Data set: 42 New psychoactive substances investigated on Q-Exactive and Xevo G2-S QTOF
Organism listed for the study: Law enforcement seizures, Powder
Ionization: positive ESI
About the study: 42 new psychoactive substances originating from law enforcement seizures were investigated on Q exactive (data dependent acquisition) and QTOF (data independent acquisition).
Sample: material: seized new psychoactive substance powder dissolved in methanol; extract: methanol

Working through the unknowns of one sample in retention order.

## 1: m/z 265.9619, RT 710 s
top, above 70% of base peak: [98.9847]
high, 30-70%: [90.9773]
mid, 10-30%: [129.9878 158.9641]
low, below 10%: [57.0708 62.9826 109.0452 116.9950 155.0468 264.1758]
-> Reads as inorganic or metal-containing ion. (p = 0.80)

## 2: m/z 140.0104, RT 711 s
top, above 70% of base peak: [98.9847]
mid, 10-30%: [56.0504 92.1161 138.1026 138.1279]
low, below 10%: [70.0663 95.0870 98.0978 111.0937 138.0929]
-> Best ion formula, uncertain: C2H7NO4P+. (p = 0.55).
Peaks:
- 98.9847 = H4O4P+

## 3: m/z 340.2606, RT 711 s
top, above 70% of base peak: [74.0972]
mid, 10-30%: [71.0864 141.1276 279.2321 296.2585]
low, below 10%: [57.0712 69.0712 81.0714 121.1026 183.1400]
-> By mass alone: 81.0714 C6H9+, 74.0972 C4H12N+, 71.0864 C5H11+, 57.0712 C4H9+. Formula candidates: C18H34N3O3+, score 0.17. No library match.

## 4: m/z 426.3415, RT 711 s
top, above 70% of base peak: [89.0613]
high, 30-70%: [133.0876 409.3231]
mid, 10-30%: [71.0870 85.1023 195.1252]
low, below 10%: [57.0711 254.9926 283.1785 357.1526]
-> [M+NH4]+ of C21H44O7; a weak lead is CCCCCCCCCOCCOCCOCCOCCOCCOCCO or something close to it. Class: Organooxygen compounds. (p = 0.51).
Peaks:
- 283.1785 = C12H27O7+
- 195.1252 = C8H19O5+
- 133.0876 = C6H13O3+
- 89.0613 = C4H9O2+
- 85.1023 = C6H13+
- 71.0870 = C5H11+
- 57.0711 = C4H9+
Ranked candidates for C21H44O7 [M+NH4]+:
- 0.37 CCCCCCCCCOCCOCCOCCOCCOCCOCCO
- 0.04 CC(C)CCCCCCOCCOCCOCCOCCOCCOCCO (in silico)
- 0.59 other

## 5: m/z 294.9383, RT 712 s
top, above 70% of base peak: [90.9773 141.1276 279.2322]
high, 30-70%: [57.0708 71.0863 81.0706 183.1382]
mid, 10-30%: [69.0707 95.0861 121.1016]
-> Reads as inorganic or metal-containing ion. This scan alone may not settle the call. (p = 0.78)

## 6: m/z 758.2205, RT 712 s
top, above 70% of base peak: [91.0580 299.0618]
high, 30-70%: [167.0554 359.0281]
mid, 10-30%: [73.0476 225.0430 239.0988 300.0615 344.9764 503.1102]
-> Reads as siloxane background ion. (p = 0.95)

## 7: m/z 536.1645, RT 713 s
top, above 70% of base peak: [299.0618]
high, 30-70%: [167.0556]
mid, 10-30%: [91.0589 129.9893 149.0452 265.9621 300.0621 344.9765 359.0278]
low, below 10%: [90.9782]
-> Reads as siloxane background ion. (p = 0.95)

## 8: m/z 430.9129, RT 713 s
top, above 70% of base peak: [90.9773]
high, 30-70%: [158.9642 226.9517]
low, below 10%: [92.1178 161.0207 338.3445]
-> Reads as inorganic or metal-containing ion. (p = 0.80)

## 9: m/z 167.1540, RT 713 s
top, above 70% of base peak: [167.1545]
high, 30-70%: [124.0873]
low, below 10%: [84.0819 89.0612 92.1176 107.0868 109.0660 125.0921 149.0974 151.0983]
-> By mass alone: 84.0819 C5H10N+. Formula: undetermined. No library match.

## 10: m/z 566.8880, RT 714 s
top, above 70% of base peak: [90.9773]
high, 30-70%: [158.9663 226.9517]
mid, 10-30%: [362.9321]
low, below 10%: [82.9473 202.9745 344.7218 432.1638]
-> Reads as inorganic or metal-containing ion. (p = 0.80)

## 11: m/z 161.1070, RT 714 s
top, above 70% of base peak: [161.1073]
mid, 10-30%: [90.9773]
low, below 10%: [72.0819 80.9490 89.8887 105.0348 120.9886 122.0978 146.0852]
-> Best ion formula, uncertain: C10H13N2+.

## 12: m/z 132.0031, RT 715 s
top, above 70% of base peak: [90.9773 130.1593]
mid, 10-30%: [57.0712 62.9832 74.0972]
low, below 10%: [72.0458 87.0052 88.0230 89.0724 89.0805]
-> Formula: undetermined. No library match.

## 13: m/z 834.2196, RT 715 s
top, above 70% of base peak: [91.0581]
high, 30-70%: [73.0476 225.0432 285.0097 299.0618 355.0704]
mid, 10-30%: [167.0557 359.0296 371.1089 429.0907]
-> Reads as siloxane background ion. (p = 0.95)

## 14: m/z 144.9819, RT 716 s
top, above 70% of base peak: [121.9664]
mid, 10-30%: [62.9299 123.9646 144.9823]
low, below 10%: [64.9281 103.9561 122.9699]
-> Reads as inorganic or metal-containing ion. (p = 0.80)

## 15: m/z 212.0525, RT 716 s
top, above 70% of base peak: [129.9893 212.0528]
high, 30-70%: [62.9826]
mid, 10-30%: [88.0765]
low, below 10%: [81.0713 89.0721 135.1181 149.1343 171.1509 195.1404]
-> Best ion formula, uncertain: C7H11NNaO5+. This spectrum alone may not be enough to confirm it. (p = 0.61).
Peaks:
- 212.0528 = precursor
- 88.0765 = C4H10NO+
- 81.0713 = C6H9+
Ranked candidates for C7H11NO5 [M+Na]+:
- 0.29 N-acetyl-dl-glutamic acid, CC(=O)NC(CCC(=O)O)C(=O)O
- 0.71 other

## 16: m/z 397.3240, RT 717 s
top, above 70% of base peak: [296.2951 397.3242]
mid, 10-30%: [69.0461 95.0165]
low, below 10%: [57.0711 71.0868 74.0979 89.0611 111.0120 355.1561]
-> By mass alone: 89.0611 C4H9O2+, 74.0979 C4H12N+, 71.0868 C5H11+, 69.0461 C3H5N2+, 57.0711 C4H9+. Formula: undetermined. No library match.

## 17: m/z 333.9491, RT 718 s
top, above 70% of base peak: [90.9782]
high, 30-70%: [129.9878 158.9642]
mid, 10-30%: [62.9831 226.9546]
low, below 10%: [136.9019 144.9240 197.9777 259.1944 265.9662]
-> Reads as inorganic or metal-containing ion. (p = 0.80)

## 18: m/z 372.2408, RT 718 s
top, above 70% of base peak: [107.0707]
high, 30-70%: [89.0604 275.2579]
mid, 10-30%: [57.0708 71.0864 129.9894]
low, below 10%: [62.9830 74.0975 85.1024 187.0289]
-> [M+NH4]+ of C16H34O6S; a weak lead is 2-(2-dodecoxyethoxy)ethyl hydrogen sulfate, CCCCCCCCCCCCOCCOCCOS(=O)(=O)O or something close to it. Class: Organic sulfuric acids and derivatives. (p = 0.63).
Peaks:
- 275.2579 = C16H35O3+
- 187.0289 = C4H11O6S+
- 107.0707 = C4H11O3+
- 89.0604 = C4H9O2+
- 85.1024 = C6H13+
- 71.0864 = C5H11+
- 57.0708 = C4H9+
Ranked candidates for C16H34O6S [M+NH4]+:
- 0.63 2-(2-dodecoxyethoxy)ethyl hydrogen sulfate, CCCCCCCCCCCCOCCOCCOS(=O)(=O)O
- 0.37 other

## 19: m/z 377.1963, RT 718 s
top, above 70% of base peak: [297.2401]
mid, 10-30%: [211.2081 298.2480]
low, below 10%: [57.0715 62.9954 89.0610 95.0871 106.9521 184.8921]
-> C16H34NaO6S+; most likely C16H34O6S as [M+Na]+. No structure assigned. (p = 0.77).
Peaks:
- 297.2401 = C16H34NaO3+
- 211.2081 = C14H27O+
- 95.0871 = C7H11+
- 89.0610 = C4H9O2+
Ranked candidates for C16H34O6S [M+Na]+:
- 0.45 2-(2-dodecoxyethoxy)ethyl hydrogen sulfate, CCCCCCCCCCCCOCCOCCOS(=O)(=O)O
- 0.55 other

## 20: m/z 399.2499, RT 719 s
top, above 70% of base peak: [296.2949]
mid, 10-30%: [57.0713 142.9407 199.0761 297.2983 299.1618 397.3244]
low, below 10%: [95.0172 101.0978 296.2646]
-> Ion formula C18H40O7P+; adduct and structure open.

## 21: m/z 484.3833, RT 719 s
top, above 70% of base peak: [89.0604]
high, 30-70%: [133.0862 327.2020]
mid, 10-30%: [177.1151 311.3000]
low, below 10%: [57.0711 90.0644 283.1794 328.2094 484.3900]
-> C24H54NO8+; most likely C24H50O8 as [M+NH4]+. No structure assigned. Class: Organooxygen compounds. (p = 0.82).
Peaks:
- 484.3900 = precursor
- 327.2020 = C14H31O8+
- 133.0862 = C6H13O3+
- 89.0604 = C4H9O2+
- 57.0711 = C4H9+
Ranked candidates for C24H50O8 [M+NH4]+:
- 0.07 CCCCCCCCC(C)OCCOCCOCCOCCOCCOCCOCCO (in silico)
- 0.05 CCCCCCCCCCOCCOCCOCCOCCOCCOCCOCCO
- 0.05 CCCCCCC(CCC)OCCOCCOCCOCCOCCOCCOCCO
- 0.04 CCCCCC(CCCC)OCCOCCOCCOCCOCCOCCOCCO
- 0.03 CCCCCCCC(CC)OCCOCCOCCOCCOCCOCCOCCO (in silico)
- 0.76 other

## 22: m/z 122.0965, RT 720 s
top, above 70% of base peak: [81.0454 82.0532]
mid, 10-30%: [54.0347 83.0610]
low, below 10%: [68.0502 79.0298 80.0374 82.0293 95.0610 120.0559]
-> C8H12N+; most likely C8H11N as [M+H]+. No structure assigned. Some main peaks are unassigned, so the spectrum may be mixed.

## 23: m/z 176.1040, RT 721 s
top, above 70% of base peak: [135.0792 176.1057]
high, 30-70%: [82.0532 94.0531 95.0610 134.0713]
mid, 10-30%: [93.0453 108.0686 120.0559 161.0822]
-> Best ion formula, uncertain: C9H15NNaO+. Another ion of the same compound would help confirm this. (p = 0.86).
Peaks:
- 176.1057 = precursor
- 135.0792 = C7H12NaO+

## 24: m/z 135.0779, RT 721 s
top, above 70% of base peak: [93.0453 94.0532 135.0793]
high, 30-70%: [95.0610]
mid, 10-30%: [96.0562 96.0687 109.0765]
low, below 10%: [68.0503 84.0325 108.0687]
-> Precursor loses HCN to 108.0687. By mass alone: 95.0610 C5H7N2+, 68.0503 C4H6N+. Formula: undetermined. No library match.

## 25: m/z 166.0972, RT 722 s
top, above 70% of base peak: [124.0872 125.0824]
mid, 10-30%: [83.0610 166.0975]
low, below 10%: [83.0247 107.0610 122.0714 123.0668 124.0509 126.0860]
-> C8H12N3O+; most likely C8H11N3O as [M+H]+. No structure assigned. (p = 0.86).
Peaks:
- 166.0975 = precursor
- 124.0872 = C6H10N3+
- 124.0509 = C5H6N3O+
- 107.0610 = C6H7N2+
- 83.0610 = C4H7N2+
- 83.0247 = C3H3N2O+
Ranked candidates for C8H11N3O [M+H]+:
- 0.09 N-(2,5-dimethylpyrimidin-4-yl)acetamide, CC(=O)Nc1nc(C)ncc1C (in silico)
- 0.04 CC(=O)Nc1cnc(C)nc1C (in silico)
- 0.04 CC(=O)Nc1nc(C)cnc1C (in silico)
- 0.83 other

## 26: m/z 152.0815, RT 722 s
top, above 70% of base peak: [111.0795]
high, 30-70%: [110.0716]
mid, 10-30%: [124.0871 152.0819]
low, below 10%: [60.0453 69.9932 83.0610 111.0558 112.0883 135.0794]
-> Best ion formula, uncertain: C7H10N3O+. (p = 0.80).
Peaks:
- 152.0819 = precursor
- 124.0871 = C6H10N3+
- 111.0558 = C5H7N2O+
- 110.0716 = C5H8N3+
- 83.0610 = C4H7N2+
- 60.0453 = C2H6NO+

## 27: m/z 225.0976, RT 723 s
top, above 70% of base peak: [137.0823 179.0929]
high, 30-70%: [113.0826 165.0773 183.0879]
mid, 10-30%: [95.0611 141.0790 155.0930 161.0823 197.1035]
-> C9H13N4O3+; most likely C9H12N4O3 as [M+H]+. No structure assigned. (p = 0.85).
Peaks:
- 197.1035 = C8H13N4O2+
- 183.0879 = C7H11N4O2+
- 179.0929 = C8H11N4O+
- 165.0773 = C7H9N4O+
- 161.0823 = C8H9N4+
- 155.0930 = C6H11N4O+
- 137.0823 = C6H9N4+
- 113.0826 = C4H9N4+
- 95.0611 = C5H7N2+

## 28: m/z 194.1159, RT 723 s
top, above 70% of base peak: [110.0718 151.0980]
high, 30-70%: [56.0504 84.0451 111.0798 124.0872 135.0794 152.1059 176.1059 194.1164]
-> Best ion formula, uncertain: C11H16NO2+. This scan alone may not settle the call.

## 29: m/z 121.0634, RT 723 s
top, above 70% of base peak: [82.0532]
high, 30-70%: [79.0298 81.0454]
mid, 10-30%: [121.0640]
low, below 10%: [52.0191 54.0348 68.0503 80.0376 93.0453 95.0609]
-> By mass alone: 81.0454 C4H5N2+, 54.0348 C3H4N+. Formula: undetermined. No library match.

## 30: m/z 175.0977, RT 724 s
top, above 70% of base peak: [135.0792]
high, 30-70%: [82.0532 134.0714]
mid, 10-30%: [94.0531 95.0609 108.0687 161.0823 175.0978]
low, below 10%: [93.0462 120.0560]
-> Best ion formula, uncertain: C9H11N4+. (p = 0.81).
Peaks:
- 175.0978 = precursor
- 161.0823 = C8H9N4+
- 134.0714 = C7H8N3+
- 120.0560 = C6H6N3+
- 95.0609 = C5H7N2+
- 93.0462 = C5H5N2+
